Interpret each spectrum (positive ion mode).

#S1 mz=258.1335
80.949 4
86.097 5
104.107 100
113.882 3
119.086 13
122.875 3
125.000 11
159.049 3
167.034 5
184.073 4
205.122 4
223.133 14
The ion is C12H20NO5+. A better scan would help confirm this. RT = 7.9 min.
Annotated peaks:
- 119.086: C9H11+

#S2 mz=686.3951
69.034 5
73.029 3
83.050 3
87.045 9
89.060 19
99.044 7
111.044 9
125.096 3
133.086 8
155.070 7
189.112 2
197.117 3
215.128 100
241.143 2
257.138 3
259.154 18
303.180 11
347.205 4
C31H60NO15+; most likely C31H56O15 as [M+NH4]+. No structure assigned. RT = 8.1 min.
Annotated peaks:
- 69.034: C4H5O+
- 87.045: C4H7O2+
- 89.060: C4H9O2+
- 99.044: C5H7O2+
- 111.044: C6H7O2+
- 133.086: C6H13O3+
- 155.070: C8H11O3+
- 215.128: C11H19O4+

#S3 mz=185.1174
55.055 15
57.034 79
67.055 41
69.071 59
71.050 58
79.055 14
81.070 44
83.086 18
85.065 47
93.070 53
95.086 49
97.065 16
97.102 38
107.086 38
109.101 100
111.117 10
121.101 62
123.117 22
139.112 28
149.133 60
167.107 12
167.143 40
C10H17O3+; most likely C10H16O3 as [M+H]+. No structure assigned. RT = 8.6 min.
Annotated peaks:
- 55.055: C4H7+
- 57.034: C3H5O+
- 67.055: C5H7+
- 69.071: C5H9+
- 71.050: C4H7O+
- 79.055: C6H7+
- 81.070: C6H9+
- 83.086: C6H11+
- 85.065: C5H9O+
- 93.070: C7H9+ loss of C3H8O3
- 95.086: C7H11+ loss of C3H6O3
- 97.065: C6H9O+ loss of C4H8O2
- 97.102: C7H13+ loss of C3H4O3
- 107.086: C8H11+ loss of C2H6O3
- 109.101: C8H13+ loss of C2H4O3
- 111.117: C8H15+ loss of C2H2O3
- 121.101: C9H13+ loss of CH2O2 + H2O
- 123.117: C9H15+ loss of CH2O3
- 139.112: C9H15O+ loss of CH2O2
- 167.107: C10H15O2+ loss of H2O

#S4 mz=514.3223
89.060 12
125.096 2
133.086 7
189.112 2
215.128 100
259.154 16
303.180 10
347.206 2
C23H48NO11+; most likely C23H44O11 as [M+NH4]+. No structure assigned. RT = 8.1 min.
Annotated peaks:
- 89.060: C4H9O2+
- 133.086: C6H13O3+
- 215.128: C11H19O4+
- 259.154: C13H23O5+
Structure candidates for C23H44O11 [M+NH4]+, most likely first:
- O=C(O)CCCCCCCC(=O)OCCOCCOCCOCCOCCOCCOCCO (in silico): 15%
- O=C(CCCCCCCC(=O)OCCOCCOCCOCCO)OCCOCCOCCO (in silico): 7%
- something else: 78%

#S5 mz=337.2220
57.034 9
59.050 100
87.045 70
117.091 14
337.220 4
C16H33O7+; most likely C16H32O7 as [M+H]+. No structure assigned. RT = 8.0 min.
Annotated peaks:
- 57.034: C3H5O+
- 59.050: C3H7O+
- 87.045: C4H7O2+
- 117.091: C6H13O2+
- 337.220: C16H33O7+ precursor
Structure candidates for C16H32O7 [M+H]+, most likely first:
- CC(O)COC(C)COC(C)COC(C)COC(C)COC=O (in silico): 14%
- something else: 86%

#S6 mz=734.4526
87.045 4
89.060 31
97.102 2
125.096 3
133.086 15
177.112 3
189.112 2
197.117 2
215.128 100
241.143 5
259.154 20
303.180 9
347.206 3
C33H68NO16+; most likely C33H64O16 as [M+NH4]+. No structure assigned. RT = 8.2 min.
Annotated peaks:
- 87.045: C4H7O2+
- 89.060: C4H9O2+
- 133.086: C6H13O3+
- 215.128: C11H19O4+
- 241.143: C13H21O4+
- 259.154: C13H23O5+

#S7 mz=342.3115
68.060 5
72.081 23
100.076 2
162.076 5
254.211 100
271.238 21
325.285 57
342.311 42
C19H40N3O2+; most likely C19H39N3O2 as [M+H]+. No structure assigned. RT = 8.6 min.
Annotated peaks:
- 72.081: C4H10N+
- 254.211: C15H28NO2+ loss of C4H12N2
- 271.238: C15H31N2O2+ loss of C4H9N
- 342.311: C19H40N3O2+ precursor

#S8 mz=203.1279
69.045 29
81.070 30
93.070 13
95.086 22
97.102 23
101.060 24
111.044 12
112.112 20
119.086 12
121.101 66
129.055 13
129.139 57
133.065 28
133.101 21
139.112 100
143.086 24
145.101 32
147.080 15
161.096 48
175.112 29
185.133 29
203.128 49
C10H19O4+; most likely C10H18O4 as [M+H]+. No structure assigned. RT = 8.6 min.
Annotated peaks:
- 81.070: C6H9+
- 93.070: C7H9+
- 95.086: C7H11+
- 97.102: C7H13+
- 101.060: C5H9O2+
- 111.044: C6H7O2+ loss of C4H12O2
- 119.086: C9H11+ loss of CH8O4
- 121.101: C9H13+ loss of CH6O4
- 129.055: C6H9O3+ loss of C4H10O
- 133.065: C9H9O+ loss of CH10O3
- 139.112: C9H15O+ loss of CH2O2 + H2O
- 203.128: C10H19O4+ precursor
Structure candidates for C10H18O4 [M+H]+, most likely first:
- Sebacic acid, O=C(O)CCCCCCCCC(=O)O: 19%
- something else: 81%

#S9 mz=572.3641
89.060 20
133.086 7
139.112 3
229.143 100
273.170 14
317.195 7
[M+NH4]+ of C26H50O12; best candidate, uncertain: O=C(CCCCCCCCC(=O)OCCOCCOCCOCCO)OCCOCCOCCOCCO. RT = 8.6 min.
Annotated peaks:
- 89.060: C4H9O2+
- 133.086: C6H13O3+
- 229.143: C12H21O4+
- 273.170: C14H25O5+
Structure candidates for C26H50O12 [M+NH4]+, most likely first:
- O=C(CCCCCCCCC(=O)OCCOCCOCCOCCO)OCCOCCOCCOCCO: 67%
- something else: 33%

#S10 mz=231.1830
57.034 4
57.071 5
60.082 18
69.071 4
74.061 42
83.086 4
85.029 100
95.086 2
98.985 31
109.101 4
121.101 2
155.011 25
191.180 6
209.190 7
By mass alone: 74.061 C3H8NO+. RT = 8.4 min

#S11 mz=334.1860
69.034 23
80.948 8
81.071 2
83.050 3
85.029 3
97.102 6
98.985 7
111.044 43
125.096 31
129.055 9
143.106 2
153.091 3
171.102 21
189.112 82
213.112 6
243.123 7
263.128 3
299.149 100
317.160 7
C15H28NO7+; most likely C15H24O7 as [M+NH4]+. No structure assigned. RT = 7.7 min.
Annotated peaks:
- 69.034: C4H5O+
- 97.102: C7H13+
- 111.044: C6H7O2+
- 125.096: C8H13O+
- 129.055: C6H9O3+
- 171.102: C9H15O3+
- 189.112: C9H17O4+
- 213.112: C11H17O4+
- 243.123: C12H19O5+ loss of C3H9NO2
- 317.160: C15H25O7+ loss of NH3
Structure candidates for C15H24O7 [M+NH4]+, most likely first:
- O=C(O)CCCCCCCC(=O)OC1COC2C(O)COC12 (in silico): 13%
- something else: 87%

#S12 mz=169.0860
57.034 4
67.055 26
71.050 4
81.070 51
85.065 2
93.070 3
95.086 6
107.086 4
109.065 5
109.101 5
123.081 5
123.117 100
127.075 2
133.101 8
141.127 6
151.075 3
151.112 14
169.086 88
C9H13O3+; most likely C9H12O3 as [M+H]+. No structure assigned. RT = 8.5 min

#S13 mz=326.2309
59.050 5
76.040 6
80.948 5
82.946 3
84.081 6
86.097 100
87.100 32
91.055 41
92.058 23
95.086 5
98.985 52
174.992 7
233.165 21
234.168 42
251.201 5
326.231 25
Likely Denatonium, CC[N+](CC)(CC(=O)Nc1c(C)cccc1C)Cc1ccccc1 (C21H29N2O, [M]+). What was isolated is the M+1 isotope of that ion. RT = 7.8 min

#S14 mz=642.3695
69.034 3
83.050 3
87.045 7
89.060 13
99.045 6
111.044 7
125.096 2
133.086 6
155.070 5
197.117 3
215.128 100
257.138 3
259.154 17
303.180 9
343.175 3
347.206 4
Tentative composition C29H56NO14+. RT = 8.1 min.
Annotated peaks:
- 87.045: C4H7O2+
- 89.060: C4H9O2+
- 99.045: C5H7O2+
- 111.044: C6H7O2+
- 133.086: C6H13O3+
- 155.070: C8H11O3+
- 215.128: C11H19O4+
- 259.154: C13H23O5+

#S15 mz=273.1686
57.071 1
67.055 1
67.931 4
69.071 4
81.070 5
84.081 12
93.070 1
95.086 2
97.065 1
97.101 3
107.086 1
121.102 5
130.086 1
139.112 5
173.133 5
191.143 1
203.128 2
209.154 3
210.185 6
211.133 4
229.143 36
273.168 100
By mass alone: 173.133 C13H17+, 121.102 C9H13+, 97.101 C7H13+, 84.081 C5H10N+, 81.070 C6H9+, 69.071 C5H9+. RT = 8.5 min

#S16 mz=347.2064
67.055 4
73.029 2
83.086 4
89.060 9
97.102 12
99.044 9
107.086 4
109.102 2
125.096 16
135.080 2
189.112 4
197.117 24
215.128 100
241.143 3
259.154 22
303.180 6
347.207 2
C17H31O7+; most likely C17H30O7 as [M+H]+. No structure assigned. RT = 8.0 min.
Annotated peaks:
- 89.060: C4H9O2+
- 97.102: C7H13+
- 99.044: C5H7O2+
- 125.096: C8H13O+
- 197.117: C11H17O3+
- 215.128: C11H19O4+
- 259.154: C13H23O5+ loss of C4H8O2
- 303.180: C15H27O6+ loss of C2H4O
- 347.207: C17H31O7+ precursor
Structure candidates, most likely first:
- 1,4,7,10,13-pentaoxacyclodocosane-14,22-dione, O=C1CCCCCCCC(=O)OCCOCCOCCOCCO1 as [M+H]+: 48%
- bis[2-(2-hydroxyethoxy)ethyl] nonanedioate, O=C(CCCCCCCC(=O)OCCOCCO)OCCOCCO as [M+H-H2O]+: 10%
- something else: 42%

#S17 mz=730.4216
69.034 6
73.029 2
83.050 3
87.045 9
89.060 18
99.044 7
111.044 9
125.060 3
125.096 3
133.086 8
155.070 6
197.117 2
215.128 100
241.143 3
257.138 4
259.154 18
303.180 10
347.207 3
By mass alone: 133.086 C6H13O3+, 111.044 C6H7O2+, 99.044 C5H7O2+, 89.060 C4H9O2+, 87.045 C4H7O2+, 69.034 C4H5O+. RT = 8.1 min

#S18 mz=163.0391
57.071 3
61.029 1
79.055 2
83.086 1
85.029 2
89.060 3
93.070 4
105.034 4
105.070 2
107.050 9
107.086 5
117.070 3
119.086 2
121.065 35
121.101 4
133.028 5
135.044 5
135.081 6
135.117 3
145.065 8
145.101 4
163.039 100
Tentative composition C9H7O3+. The call may need more than this one scan. RT = 7.9 min

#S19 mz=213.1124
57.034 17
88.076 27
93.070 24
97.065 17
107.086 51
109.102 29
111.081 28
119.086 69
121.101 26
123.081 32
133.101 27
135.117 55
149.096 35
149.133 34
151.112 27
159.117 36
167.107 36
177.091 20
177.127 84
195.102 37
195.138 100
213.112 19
Tentative composition C11H17O4+. RT = 7.9 min.
Annotated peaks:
- 57.034: C3H5O+
- 93.070: C7H9+
- 97.065: C6H9O+
- 107.086: C8H11+
- 109.102: C8H13+
- 111.081: C7H11O+
- 119.086: C9H11+ loss of C2H6O4
- 121.101: C9H13+ loss of C2H4O4
- 123.081: C8H11O+ loss of C3H6O3
- 133.101: C10H13+ loss of CH4O4
- 135.117: C10H15+ loss of CH2O4
- 149.096: C10H13O+ loss of CH2O2 + H2O
- 151.112: C10H15O+ loss of CH2O3
- 167.107: C10H15O2+ loss of CH2O2
- 177.091: C11H13O2+ loss of 2 H2O
- 195.102: C11H15O3+ loss of H2O
- 213.112: C11H17O4+ precursor

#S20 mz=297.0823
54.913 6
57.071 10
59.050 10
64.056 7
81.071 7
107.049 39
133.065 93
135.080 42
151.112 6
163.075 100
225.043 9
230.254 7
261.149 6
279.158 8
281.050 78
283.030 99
By mass alone: 81.071 C6H9+, 59.050 C3H7O+, 57.071 C4H9+. RT = 8.4 min

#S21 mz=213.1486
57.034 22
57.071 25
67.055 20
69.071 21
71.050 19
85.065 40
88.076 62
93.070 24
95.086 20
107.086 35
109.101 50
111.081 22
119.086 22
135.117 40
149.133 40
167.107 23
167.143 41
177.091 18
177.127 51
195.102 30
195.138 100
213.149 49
C12H21O3+; most likely C12H20O3 as [M+H]+. No structure assigned. RT = 8.3 min.
Annotated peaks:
- 57.034: C3H5O+
- 57.071: C4H9+
- 67.055: C5H7+
- 69.071: C5H9+
- 71.050: C4H7O+
- 85.065: C5H9O+
- 93.070: C7H9+
- 95.086: C7H11+
- 107.086: C8H11+
- 109.101: C8H13+
- 111.081: C7H11O+
- 119.086: C9H11+ loss of C3H10O3
- 135.117: C10H15+ loss of C2H6O3
- 149.133: C11H17+ loss of CH2O2 + H2O
- 167.107: C10H15O2+ loss of C2H6O
- 167.143: C11H19O+ loss of CH2O2
- 177.127: C12H17O+ loss of 2 H2O
- 195.138: C12H19O2+ loss of H2O
- 213.149: C12H21O3+ precursor

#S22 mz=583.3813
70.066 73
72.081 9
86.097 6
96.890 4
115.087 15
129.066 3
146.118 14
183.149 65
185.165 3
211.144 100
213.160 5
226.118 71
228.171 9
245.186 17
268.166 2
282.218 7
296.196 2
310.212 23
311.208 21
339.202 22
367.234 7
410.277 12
Tentative formulas, best first: C28H51N6O7+, score 0.19. By mass alone: 146.118 C7H16NO2+, 115.087 C5H11N2O+, 86.097 C5H12N+, 72.081 C4H10N+, 70.066 C4H8N+. RT = 8.3 min

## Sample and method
Species named by the depositors: Bathymodiolus antarcticus|1684310
Mass spectrometer: Q Exactive
Preparation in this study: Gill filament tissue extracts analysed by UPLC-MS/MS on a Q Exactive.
Study design: Spatial metabolomics of deep-sea mussel gill tissue hosting intracellular symbiotic bacteria. The UPLC-MS/MS assay profiles gill filament extracts from several Bathymodiolus and related mussel species, alongside blanks.
Sample: material: gill filament
Title: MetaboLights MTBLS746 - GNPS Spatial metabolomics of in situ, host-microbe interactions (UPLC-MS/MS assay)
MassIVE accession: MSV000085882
